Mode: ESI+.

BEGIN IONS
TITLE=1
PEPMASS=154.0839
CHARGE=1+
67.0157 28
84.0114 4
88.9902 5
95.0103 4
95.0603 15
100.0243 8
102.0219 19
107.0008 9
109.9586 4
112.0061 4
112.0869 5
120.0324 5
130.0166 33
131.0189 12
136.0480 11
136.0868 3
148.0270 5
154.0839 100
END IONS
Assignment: Best ion formula, uncertain: C6H13NNaO2+. This spectrum alone may not be enough to confirm it. RT 0.3 min.

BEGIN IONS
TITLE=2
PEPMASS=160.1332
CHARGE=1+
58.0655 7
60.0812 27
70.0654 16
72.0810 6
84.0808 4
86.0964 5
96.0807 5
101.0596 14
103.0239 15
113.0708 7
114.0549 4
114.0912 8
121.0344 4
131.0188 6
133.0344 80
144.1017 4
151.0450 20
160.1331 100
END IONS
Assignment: Composition C8H18NO2+; not identified further. RT 0.3 min.

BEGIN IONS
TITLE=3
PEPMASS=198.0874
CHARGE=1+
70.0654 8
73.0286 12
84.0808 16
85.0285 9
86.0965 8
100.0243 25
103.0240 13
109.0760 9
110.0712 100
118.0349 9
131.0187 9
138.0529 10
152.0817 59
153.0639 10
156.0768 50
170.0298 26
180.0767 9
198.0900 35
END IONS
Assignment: Tentatively N-Acetylhistidine, CC(=O)NC(Cc1cnc[nH]1)C(=O)O (C8H11N3O3, [M+H]+). RT 0.3 min.
Chance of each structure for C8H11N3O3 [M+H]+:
  0.51 N-Acetylhistidine, CC(=O)NC(Cc1cnc[nH]1)C(=O)O
  0.49 something else
Assigned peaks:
  70.0654 C4H8N+
  73.0286 C3H5O2+
  84.0808 C5H10N+
  85.0285 C4H5O2+
  86.0965 C5H12N+
  109.0760 C6H9N2+ loss of C2H3NO3
  110.0712 C5H8N3+ loss of C3H4O3
  152.0817 C7H10N3O+ loss of CH2O2
  156.0768 C6H10N3O2+ loss of C2H2O
  180.0767 C8H10N3O2+ loss of H2O

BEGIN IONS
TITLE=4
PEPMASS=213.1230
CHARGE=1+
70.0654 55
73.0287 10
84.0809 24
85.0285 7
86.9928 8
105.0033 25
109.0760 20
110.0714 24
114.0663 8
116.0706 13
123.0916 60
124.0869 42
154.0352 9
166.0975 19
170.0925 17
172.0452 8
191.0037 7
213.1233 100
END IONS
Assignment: Likely formula C10H16N2O3 ([M+H]+, ion C10H17N2O3+). RT 0.3 min.
Assigned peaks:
  70.0654 C4H8N+
  73.0287 C3H5O2+
  84.0809 C5H10N+
  85.0285 C4H5O2+
  109.0760 C6H9N2+
  116.0706 C5H10NO2+ loss of C5H7NO
  123.0916 C7H11N2+ loss of C3H6O3
  213.1233 C10H17N2O3+ (precursor)

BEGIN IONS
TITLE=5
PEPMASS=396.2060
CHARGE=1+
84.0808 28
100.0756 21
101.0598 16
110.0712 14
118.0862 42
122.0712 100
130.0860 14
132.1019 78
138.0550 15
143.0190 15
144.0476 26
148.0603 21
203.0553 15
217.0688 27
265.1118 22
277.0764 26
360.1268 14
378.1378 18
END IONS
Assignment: By mass alone: 138.0550 C7H8NO2+, 118.0862 C5H12NO2+, 101.0598 C5H9O2+, 84.0808 C5H10N+. RT 0.3 min.

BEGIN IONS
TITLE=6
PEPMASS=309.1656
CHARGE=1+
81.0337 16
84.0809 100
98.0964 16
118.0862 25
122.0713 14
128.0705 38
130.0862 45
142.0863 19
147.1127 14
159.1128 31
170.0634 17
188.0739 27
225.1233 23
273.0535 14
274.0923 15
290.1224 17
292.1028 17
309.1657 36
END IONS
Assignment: Tentatively fructosyl-lysine, NC(CCCCNCC(=O)C(O)C(O)C(O)CO)C(=O)O (C12H24N2O7, [M+H]+). RT 0.3 min.
Chance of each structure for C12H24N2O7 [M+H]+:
  0.56 fructosyl-lysine, NC(CCCCNCC(=O)C(O)C(O)C(O)CO)C(=O)O
  0.06 NC(CCCCNCC1(O)OCC(O)C(O)C1O)C(=O)O
  0.06 e-Fructoselysine, NC(CCCCNCC1(O)OC(CO)C(O)C1O)C(=O)O
  0.32 something else
Assigned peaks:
  81.0337 C5H5O+
  84.0809 C5H10N+
  98.0964 C6H12N+
  118.0862 C5H12NO2+
  128.0705 C6H10NO2+
  130.0862 C6H12NO2+
  142.0863 C7H12NO2+
  147.1127 C6H15N2O2+
  159.1128 C7H15N2O2+
  225.1233 C11H17N2O3+ loss of CH8O4
  309.1657 C12H25N2O7+ (precursor)

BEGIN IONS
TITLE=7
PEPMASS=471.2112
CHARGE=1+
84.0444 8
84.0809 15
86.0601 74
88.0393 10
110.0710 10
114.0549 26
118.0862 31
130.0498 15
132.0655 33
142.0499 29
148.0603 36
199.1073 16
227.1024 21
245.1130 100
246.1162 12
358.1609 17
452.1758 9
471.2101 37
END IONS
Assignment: Ranked ion formulas (unconfirmed): C25H31N2O7+ (89% of fragment height). By mass alone: 142.0499 C6H8NO3+, 132.0655 C5H10NO3+, 130.0498 C5H8NO3+, 118.0862 C5H12NO2+, 114.0549 C5H8NO2+, 110.0710 C5H8N3+, 88.0393 C3H6NO2+, 86.0601 C4H8NO+, 84.0809 C5H10N+, 84.0444 C4H6NO+. RT 0.3 min.

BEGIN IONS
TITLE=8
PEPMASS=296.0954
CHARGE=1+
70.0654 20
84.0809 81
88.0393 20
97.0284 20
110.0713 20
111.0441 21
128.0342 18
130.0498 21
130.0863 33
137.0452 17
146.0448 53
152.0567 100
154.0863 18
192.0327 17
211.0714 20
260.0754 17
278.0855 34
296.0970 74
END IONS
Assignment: Likely formula C10H17NO9 ([M+H]+, ion C10H18NO9+). Likely class: Carboxylic acids and derivatives. This scan alone may not settle the call. RT 0.3 min.
Chance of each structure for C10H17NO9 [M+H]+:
  0.09 O=C(O)CC(NCC1(O)OC(CO)C(O)C1O)C(=O)O
  0.04 O=C(O)CC(NCC(=O)C(O)C(O)C(O)CO)C(=O)O
  0.87 something else
Assigned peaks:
  70.0654 C4H8N+
  84.0809 C5H10N+
  88.0393 C3H6NO2+
  97.0284 C5H5O2+
  111.0441 C6H7O2+
  128.0342 C5H6NO3+
  130.0498 C5H8NO3+
  130.0863 C6H12NO2+
  137.0452 C4H9O5+
  146.0448 C5H8NO4+
  154.0863 C8H12NO2+
  260.0754 C10H14NO7+ loss of 2 H2O
  278.0855 C10H16NO8+ loss of H2O
  296.0970 C10H18NO9+ (precursor)

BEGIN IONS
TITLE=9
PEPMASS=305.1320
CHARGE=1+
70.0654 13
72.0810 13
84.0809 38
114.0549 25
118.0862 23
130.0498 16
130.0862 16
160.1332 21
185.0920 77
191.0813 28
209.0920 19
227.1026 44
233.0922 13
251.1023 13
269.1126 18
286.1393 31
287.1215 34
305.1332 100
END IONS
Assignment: Best ion formula, uncertain: C12H21N2O7+. RT 0.4 min.
Assigned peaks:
  70.0654 C4H8N+
  72.0810 C4H10N+
  84.0809 C5H10N+
  114.0549 C5H8NO2+
  118.0862 C5H12NO2+
  130.0498 C5H8NO3+
  130.0862 C6H12NO2+
  160.1332 C8H18NO2+
  185.0920 C8H13N2O3+
  191.0813 C10H11N2O2+
  209.0920 C10H13N2O3+ loss of C2H8O4
  227.1026 C10H15N2O4+ loss of C2H6O3
  233.0922 C12H13N2O3+ loss of H8O4
  251.1023 C12H15N2O4+ loss of 3 H2O
  269.1126 C12H17N2O5+ loss of 2 H2O
  305.1332 C12H21N2O7+ (precursor)

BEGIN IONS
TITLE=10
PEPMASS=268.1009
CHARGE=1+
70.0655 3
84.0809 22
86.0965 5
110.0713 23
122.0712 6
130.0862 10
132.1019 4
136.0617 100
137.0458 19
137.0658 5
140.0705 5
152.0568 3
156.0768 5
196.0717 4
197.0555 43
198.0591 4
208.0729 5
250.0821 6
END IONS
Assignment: By mass alone: 86.0965 C5H12N+, 84.0809 C5H10N+. RT 0.4 min.

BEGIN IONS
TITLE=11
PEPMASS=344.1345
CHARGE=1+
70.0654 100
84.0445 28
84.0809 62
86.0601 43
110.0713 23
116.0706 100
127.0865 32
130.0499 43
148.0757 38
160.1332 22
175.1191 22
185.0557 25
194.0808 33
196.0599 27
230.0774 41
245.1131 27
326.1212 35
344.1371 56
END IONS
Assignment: By mass alone: 130.0499 C5H8NO3+, 116.0706 C5H10NO2+, 86.0601 C4H8NO+, 84.0809 C5H10N+, 84.0445 C4H6NO+, 70.0654 C4H8N+. RT 0.4 min.

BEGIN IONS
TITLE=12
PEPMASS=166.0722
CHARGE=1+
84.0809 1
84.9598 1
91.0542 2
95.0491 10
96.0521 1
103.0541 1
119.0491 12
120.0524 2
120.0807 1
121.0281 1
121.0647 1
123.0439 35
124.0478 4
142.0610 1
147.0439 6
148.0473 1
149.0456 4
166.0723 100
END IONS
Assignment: Best ion formula, uncertain: C6H8N5O+. RT 0.4 min.

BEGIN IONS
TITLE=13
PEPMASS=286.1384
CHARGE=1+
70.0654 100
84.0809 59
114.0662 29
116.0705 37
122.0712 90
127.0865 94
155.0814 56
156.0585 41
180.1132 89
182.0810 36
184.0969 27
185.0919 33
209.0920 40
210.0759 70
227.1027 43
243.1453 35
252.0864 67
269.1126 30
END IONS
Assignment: [M+H]+ of C12H19N3O5; a weak lead is Glycyl-prolyl-hydroxyproline, NCC(=O)N1CCCC1C(=O)N1CC(O)CC1C(=O)O or something close to it. This scan alone may not settle the call. RT 0.4 min.
Chance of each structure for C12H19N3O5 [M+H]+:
  0.67 Glycyl-prolyl-hydroxyproline, NCC(=O)N1CCCC1C(=O)N1CC(O)CC1C(=O)O
  0.03 Gly-Pro-Hyp, NCC(=O)N1CCCC1C(=O)N1CCC(O)C1C(=O)O
  0.30 something else
Assigned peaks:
  70.0654 C4H8N+
  84.0809 C5H10N+
  114.0662 C4H8N3O+
  116.0705 C5H10NO2+
  122.0712 C6H8N3+
  127.0865 C6H11N2O+
  155.0814 C7H11N2O2+
  180.1132 C9H14N3O+
  182.0810 C9H12NO3+
  184.0969 C9H14NO3+
  185.0919 C8H13N2O3+
  209.0920 C10H13N2O3+ loss of C2H7NO2
  210.0759 C10H12NO4+ loss of C2H8N2O
  227.1027 C10H15N2O4+ loss of C2H5NO
  269.1126 C12H17N2O5+ loss of NH3

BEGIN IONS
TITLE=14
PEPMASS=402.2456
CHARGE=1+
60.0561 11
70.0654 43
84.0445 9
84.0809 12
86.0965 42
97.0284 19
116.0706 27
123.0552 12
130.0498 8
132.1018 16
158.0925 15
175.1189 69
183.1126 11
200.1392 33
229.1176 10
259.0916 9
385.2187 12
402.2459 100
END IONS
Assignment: Likely formula C16H31N7O5 ([M+H]+, ion C16H32N7O5+). RT 0.4 min.
Chance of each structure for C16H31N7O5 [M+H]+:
  0.10 Asn-Leu-Arg, CC(C)CC(NC(=O)C(N)CC(N)=O)C(=O)NC(CCCN=C(N)N)C(=O)O
  0.07 asparagylisoleucylarginine, CCC(C)C(NC(=O)C(N)CC(N)=O)C(=O)NC(CCCN=C(N)N)C(=O)O
  0.83 something else
Assigned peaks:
  70.0654 C4H8N+
  84.0445 C4H6NO+
  84.0809 C5H10N+
  86.0965 C5H12N+
  97.0284 C5H5O2+
  116.0706 C5H10NO2+
  123.0552 C6H7N2O+
  130.0498 C5H8NO3+
  132.1018 C6H14NO2+
  158.0925 C6H12N3O2+
  175.1189 C6H15N4O2+
  183.1126 C9H15N2O2+
  200.1392 C9H18N3O2+
  229.1176 C10H17N2O4+
  259.0916 C8H13N5O5+•
  385.2187 C16H29N6O5+ loss of NH3
  402.2459 C16H32N7O5+ (precursor)

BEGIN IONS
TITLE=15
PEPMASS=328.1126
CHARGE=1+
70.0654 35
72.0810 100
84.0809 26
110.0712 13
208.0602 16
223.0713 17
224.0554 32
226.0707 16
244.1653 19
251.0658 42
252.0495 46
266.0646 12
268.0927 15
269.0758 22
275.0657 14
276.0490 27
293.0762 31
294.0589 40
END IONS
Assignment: Likely metal adduct ion. RT 0.4 min.

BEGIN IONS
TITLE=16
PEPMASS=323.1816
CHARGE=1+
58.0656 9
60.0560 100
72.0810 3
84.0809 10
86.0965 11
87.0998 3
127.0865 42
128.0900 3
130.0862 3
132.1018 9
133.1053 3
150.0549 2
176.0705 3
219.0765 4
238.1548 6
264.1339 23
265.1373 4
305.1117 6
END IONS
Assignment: Best ion formula, uncertain: C14H23N6O3+. RT 0.4 min.
Assigned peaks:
  58.0656 C3H8N+
  84.0809 C5H10N+
  86.0965 C5H12N+
  127.0865 C6H11N2O+
  132.1018 C6H14NO2+
  238.1548 C12H20N3O2+ loss of C2H3N3O
  264.1339 C13H18N3O3+ loss of CH5N3

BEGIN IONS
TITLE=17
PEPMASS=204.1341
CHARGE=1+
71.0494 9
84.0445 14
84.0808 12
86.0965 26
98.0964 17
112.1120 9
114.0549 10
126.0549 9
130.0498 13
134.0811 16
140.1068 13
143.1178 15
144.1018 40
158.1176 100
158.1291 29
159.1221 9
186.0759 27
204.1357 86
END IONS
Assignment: Likely formula C8H17N3O3 ([M+H]+, ion C8H18N3O3+). This scan alone may not settle the call. RT 0.4 min.
Chance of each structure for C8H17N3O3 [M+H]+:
  0.12 CN=C(NC)NCCCC(O)C(=O)O (in silico)
  0.88 something else
Assigned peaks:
  71.0494 C4H7O+
  84.0445 C4H6NO+
  84.0808 C5H10N+
  86.0965 C5H12N+
  98.0964 C6H12N+
  112.1120 C7H14N+ loss of CH4N2O3
  114.0549 C5H8NO2+ loss of C3H10N2O
  126.0549 C6H8NO2+ loss of C2H10N2O
  130.0498 C5H8NO3+ loss of C3H10N2
  134.0811 C5H12NO3+ loss of C3H6N2
  143.1178 C7H15N2O+ loss of CH3NO2
  144.1018 C7H14NO2+ loss of CH4N2O
  158.1291 C7H16N3O+ loss of CH2O2
  204.1357 C8H18N3O3+ (precursor)

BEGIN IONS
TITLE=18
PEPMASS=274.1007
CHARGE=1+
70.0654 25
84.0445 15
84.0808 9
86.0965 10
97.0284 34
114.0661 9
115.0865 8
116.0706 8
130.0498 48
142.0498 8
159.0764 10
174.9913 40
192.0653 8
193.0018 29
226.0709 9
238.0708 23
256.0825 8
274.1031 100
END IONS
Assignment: Best ion formula, uncertain: C10H16N3O6+. RT 0.4 min.
Assigned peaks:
  70.0654 C4H8N+
  84.0445 C4H6NO+
  84.0808 C5H10N+
  86.0965 C5H12N+
  97.0284 C5H5O2+
  114.0661 C4H8N3O+
  115.0865 C5H11N2O+
  116.0706 C5H10NO2+
  130.0498 C5H8NO3+
  142.0498 C6H8NO3+
  159.0764 C6H11N2O3+
  274.1031 C10H16N3O6+ (precursor)

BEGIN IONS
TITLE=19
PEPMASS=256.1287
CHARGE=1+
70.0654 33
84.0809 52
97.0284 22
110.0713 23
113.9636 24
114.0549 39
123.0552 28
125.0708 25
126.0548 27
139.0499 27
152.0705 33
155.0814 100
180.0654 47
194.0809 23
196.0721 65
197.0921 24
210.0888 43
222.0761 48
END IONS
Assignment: Ranked ion formulas (unconfirmed): C11H18N3O4+ (90% of fragment height). Neutral losses: C6H10O4 to 110.0713. By mass alone: 139.0499 C6H7N2O2+, 114.0549 C5H8NO2+, 84.0809 C5H10N+, 70.0654 C4H8N+. RT 0.4 min.

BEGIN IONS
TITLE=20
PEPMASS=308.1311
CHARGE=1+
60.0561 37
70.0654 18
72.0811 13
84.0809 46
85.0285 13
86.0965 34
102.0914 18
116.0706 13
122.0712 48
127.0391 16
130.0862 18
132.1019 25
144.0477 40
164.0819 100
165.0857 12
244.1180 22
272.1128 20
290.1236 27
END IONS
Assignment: By mass alone: 127.0391 C6H7O3+, 116.0706 C5H10NO2+, 102.0914 C5H12NO+, 86.0965 C5H12N+, 85.0285 C4H5O2+, 84.0809 C5H10N+, 72.0811 C4H10N+, 70.0654 C4H8N+. RT 0.4 min.

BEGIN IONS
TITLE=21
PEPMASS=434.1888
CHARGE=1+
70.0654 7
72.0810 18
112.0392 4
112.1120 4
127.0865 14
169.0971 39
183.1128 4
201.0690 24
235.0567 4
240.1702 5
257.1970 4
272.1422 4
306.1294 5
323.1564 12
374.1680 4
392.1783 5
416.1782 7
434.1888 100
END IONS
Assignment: Likely formula C17H31N5O4S2 ([M+H]+, ion C17H32N5O4S2+). RT 0.4 min.
Assigned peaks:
  70.0654 C4H8N+
  72.0810 C4H10N+
  112.0392 C5H6NO2+
  112.1120 C7H14N+
  127.0865 C6H11N2O+
  169.0971 C8H13N2O2+
  183.1128 C9H15N2O2+
  240.1702 C12H22N3O2+
  257.1970 C12H25N4O2+
  272.1422 C12H22N3O2S+
  306.1294 C12H24N3O2S2+
  323.1564 C12H27N4O2S2+
  374.1680 C15H28N5O2S2+ loss of C2H4O2
  392.1783 C15H30N5O3S2+ loss of C2H2O
  416.1782 C17H30N5O3S2+ loss of H2O
  434.1888 C17H32N5O4S2+ (precursor)

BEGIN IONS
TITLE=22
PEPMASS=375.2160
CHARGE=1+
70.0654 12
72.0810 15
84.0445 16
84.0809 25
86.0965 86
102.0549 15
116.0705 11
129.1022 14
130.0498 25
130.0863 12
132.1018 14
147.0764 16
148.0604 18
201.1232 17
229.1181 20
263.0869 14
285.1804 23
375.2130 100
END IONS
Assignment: By mass alone: 147.0764 C5H11N2O3+, 130.0498 C5H8NO3+, 116.0705 C5H10NO2+, 102.0549 C4H8NO2+, 86.0965 C5H12N+, 84.0809 C5H10N+, 84.0445 C4H6NO+, 72.0810 C4H10N+, 70.0654 C4H8N+. RT 0.4 min.

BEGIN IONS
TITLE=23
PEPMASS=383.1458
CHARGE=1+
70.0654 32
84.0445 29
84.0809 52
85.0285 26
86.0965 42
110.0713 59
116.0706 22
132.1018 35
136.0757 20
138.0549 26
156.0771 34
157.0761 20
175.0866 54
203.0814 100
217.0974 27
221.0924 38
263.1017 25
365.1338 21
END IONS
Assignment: Best ion formula, uncertain: C17H23N2O8+. RT 0.4 min.
Assigned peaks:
  70.0654 C4H8N+
  84.0445 C4H6NO+
  84.0809 C5H10N+
  85.0285 C4H5O2+
  86.0965 C5H12N+
  116.0706 C5H10NO2+
  132.1018 C6H14NO2+
  136.0757 C8H10NO+
  138.0549 C7H8NO2+
  157.0761 C10H9N2+
  175.0866 C10H11N2O+
  203.0814 C11H11N2O2+
  217.0974 C12H13N2O2+
  221.0924 C11H13N2O3+
  263.1017 C13H15N2O4+
  365.1338 C17H21N2O7+ loss of H2O

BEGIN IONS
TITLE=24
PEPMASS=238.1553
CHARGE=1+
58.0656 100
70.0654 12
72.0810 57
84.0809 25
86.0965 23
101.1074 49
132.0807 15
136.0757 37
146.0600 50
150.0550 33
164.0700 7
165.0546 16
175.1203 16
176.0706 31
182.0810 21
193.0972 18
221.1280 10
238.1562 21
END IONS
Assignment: Likely formula C12H19N3O2 ([M+H]+, ion C12H20N3O2+). RT 0.4 min.
Assigned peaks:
  58.0656 C3H8N+
  70.0654 C4H8N+
  72.0810 C4H10N+
  84.0809 C5H10N+
  86.0965 C5H12N+
  101.1074 C5H13N2+
  132.0807 C9H10N+
  136.0757 C8H10NO+
  146.0600 C9H8NO+ loss of C3H12N2O
  150.0550 C8H8NO2+ loss of C4H12N2
  164.0700 C9H10NO2+ loss of C3H10N2
  193.0972 C10H13N2O2+ loss of C2H7N
  221.1280 C12H17N2O2+ loss of NH3
  238.1562 C12H20N3O2+ (precursor)

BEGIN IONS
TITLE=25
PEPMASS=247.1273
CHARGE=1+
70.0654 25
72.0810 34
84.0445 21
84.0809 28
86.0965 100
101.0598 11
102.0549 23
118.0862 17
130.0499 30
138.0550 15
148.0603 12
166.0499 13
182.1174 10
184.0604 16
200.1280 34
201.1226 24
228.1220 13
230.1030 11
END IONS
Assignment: Best ion formula, uncertain: C10H19N2O5+. RT 0.5 min.
Assigned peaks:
  70.0654 C4H8N+
  72.0810 C4H10N+
  84.0445 C4H6NO+
  84.0809 C5H10N+
  86.0965 C5H12N+
  101.0598 C5H9O2+
  102.0549 C4H8NO2+
  118.0862 C5H12NO2+
  130.0499 C5H8NO3+
  138.0550 C7H8NO2+
  148.0603 C5H10NO4+ loss of C5H9NO
  166.0499 C8H8NO3+ loss of C2H11NO2
  184.0604 C8H10NO4+ loss of C2H9NO
  201.1226 C9H17N2O3+ loss of CH2O2
  230.1030 C10H16NO5+ loss of NH3

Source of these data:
Species: Mus musculus
MS platform: Q Exactive
Study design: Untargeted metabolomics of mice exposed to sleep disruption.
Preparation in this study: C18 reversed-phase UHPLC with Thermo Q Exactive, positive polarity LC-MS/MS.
Strain: C57BL/6N
Method: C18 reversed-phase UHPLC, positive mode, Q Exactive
Treatment: sleep disruption (group not specified)
Project: ONR MouseStudy
